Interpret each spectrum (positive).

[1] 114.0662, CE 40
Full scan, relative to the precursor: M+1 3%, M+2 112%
[50.075,1]
[55.942,1]
[68.050,1]
[69.070,1]
[72.045,1] C3H6NO+
[72.081,1]
[86.060,2]
[86.071,13] C3H8N3+
[104.082,2]
[105.074,1]
[114.066,100] C4H8N3O+ (precursor)
Interpretation: [M+H]+ of C4H7N3O; a weak lead is Creatinine, CN1CC(=O)NC1=N or something close to it. Estimated probability 0.51. tR 850 s.
Structure candidates, most likely first: Creatinine, CN1CC(=O)NC1=N as [M+H]+, p=27% | Creatine, CN(CC(=O)O)C(=N)N as [M+H-H2O]+, p=7% | not listed, p=66%

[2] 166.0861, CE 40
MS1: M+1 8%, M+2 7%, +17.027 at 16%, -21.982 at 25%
[103.054,7] C8H7+
[120.081,100] C8H10N+
[124.087,24]
[166.086,7] C9H12NO2+ (precursor)
Interpretation: Likely formula C9H11NO2 ([M+H]+, ion C9H12NO2+). Estimated probability 0.88. tR 858 s.
Structure candidates for C9H11NO2 [M+H]+, most likely first: Phenylalanine, NC(Cc1ccccc1)C(=O)O, p=34% | not listed, p=66%

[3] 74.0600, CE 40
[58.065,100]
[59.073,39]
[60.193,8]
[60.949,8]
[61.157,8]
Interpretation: The ion is C3H8NO+. The spectrum may be mixed. tR 861 s.

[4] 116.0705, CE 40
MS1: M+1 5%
[58.065,4]
[70.065,100] C4H8N+
[116.071,27] C5H10NO2+ (precursor)
Interpretation: Likely Proline, O=C(O)C1CCCN1 or a close isomer (C5H9NO2, [M+H]+). Likely class: Carboxylic acids and derivatives. Estimated probability 0.84. tR 867 s.
Structure candidates for C5H9NO2 [M+H]+, most likely first: Proline, O=C(O)C1CCCN1, p=49% | not listed, p=51%

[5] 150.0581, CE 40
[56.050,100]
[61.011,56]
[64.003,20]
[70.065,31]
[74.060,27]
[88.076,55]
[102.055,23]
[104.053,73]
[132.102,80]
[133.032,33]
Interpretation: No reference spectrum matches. Formula: undetermined. Losses from the precursor: NH3 to 133.032, CH2O2 to 104.053. Small ions: 102.055 C4H8NO2+, 88.076 C4H10NO+, 74.060 C3H8NO+, 70.065 C4H8N+, 56.050 C3H6N+. The spectrum may be mixed. tR 871 s.

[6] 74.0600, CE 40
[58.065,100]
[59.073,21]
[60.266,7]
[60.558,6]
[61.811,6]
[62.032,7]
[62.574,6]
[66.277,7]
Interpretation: The ion is C3H8NO+. The spectrum may be mixed. tR 873 s.

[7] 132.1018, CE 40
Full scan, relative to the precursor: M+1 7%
[69.070,6] C5H9+
[86.096,100] C5H12N+
Interpretation: [M+H]+ of C6H13NO2; a weak lead is Isoleucine, CCC(C)C(N)C(=O)O or something close to it. Likely class: Carboxylic acids and derivatives. Estimated probability 0.53. tR 874 s.
Structure candidates for C6H13NO2 [M+H]+, most likely first: Isoleucine, CCC(C)C(N)C(=O)O, p=26% | Leucine, CC(C)CC(N)C(=O)O, p=9% | Norleucine, CCCCC(N)C(=O)O, p=3% | not listed, p=62%

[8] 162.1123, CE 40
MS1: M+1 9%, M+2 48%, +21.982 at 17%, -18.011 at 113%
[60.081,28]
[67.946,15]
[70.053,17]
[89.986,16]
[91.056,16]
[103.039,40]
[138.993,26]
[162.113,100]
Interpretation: The ion is C7H16NO3+. tR 878 s.

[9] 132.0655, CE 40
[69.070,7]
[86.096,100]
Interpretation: Ion formula probably C5H10NO3+. A better scan would help confirm this. Much of the strong signal is not assigned to this ion. The spectrum may be mixed. tR 879 s.

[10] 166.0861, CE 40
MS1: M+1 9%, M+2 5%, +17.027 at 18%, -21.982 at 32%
[93.875,4]
[103.054,6] C8H7+
[109.076,6]
[120.081,100] C8H10N+
[124.087,35]
[148.076,4]
[166.086,9] C9H12NO2+ (precursor)
Interpretation: [M+H]+ of C9H11NO2; a weak lead is Phenylalanine, NC(Cc1ccccc1)C(=O)O or something close to it. Estimated probability 0.70. tR 882 s.
Structure candidates for C9H11NO2 [M+H]+, most likely first: Phenylalanine, NC(Cc1ccccc1)C(=O)O, p=44% | not listed, p=56%

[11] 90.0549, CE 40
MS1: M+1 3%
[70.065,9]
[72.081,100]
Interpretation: The ion is C3H8NO2+. Much of the strong signal is not assigned to this ion. tR 884 s.

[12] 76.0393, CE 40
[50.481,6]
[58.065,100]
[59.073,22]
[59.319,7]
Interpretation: The ion is C2H6NO2+. Much of the strong signal is not assigned to this ion. The spectrum may be mixed. tR 885 s.

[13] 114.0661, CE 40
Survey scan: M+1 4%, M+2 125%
[68.050,3]
[69.070,2]
[72.915,1]
[79.054,2]
[86.071,15] C3H8N3+
[96.081,1]
[104.082,2]
[114.066,100] C4H8N3O+ (precursor)
Interpretation: [M+H]+ of C4H7N3O; a weak lead is Creatinine, CN1CC(=O)NC1=N or something close to it. Likely class: Carboxylic acids and derivatives. Estimated probability 0.52. tR 891 s.
Structure candidates, most likely first: Creatinine, CN1CC(=O)NC1=N as [M+H]+, p=27% | Creatine, CN(CC(=O)O)C(=N)N as [M+H-H2O]+, p=7% | not listed, p=66%

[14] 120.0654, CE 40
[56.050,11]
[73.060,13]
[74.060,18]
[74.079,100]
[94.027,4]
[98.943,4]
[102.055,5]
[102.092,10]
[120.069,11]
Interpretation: The ion is C4H10NO3+. Much of the strong signal is not assigned to this ion. The spectrum may be mixed. tR 893 s.

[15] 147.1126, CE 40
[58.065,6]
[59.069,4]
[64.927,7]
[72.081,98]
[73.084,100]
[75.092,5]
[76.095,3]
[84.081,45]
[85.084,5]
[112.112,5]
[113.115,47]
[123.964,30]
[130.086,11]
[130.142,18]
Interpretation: The ion is C6H15N2O2+. Much of the strong signal is not assigned to this ion. The spectrum may be mixed. tR 897 s.

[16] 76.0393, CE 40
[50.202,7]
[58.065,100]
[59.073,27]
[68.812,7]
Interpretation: The ion is C2H6NO2+. Much of the strong signal is not assigned to this ion. The spectrum may be mixed. tR 897 s.

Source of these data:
Organism or sample type: Mus musculus
Acquired on: Thermo Q Exactive Orbitrap
Study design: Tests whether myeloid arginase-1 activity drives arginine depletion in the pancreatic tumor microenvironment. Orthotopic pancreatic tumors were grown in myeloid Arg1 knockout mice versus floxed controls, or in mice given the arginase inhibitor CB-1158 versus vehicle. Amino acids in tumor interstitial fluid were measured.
This injection: genotype: control (Arg1fl/fl); material: tumor interstitial fluid (pancreatic ductal adenocarcinoma); chromatography: HILIC; XBridge Amide (100 x 4.6mm,3.5um)
Project: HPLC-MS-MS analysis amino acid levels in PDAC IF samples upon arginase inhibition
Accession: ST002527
